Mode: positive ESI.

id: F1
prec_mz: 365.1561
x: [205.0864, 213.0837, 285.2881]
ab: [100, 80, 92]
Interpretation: Best ion formula, uncertain: C14H30KO8+. This ion alone may not settle the call. Retention 1.7 min.

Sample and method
Sample origin: Homo sapiens
MS platform: maXis
This injection: material: skin swab
Title: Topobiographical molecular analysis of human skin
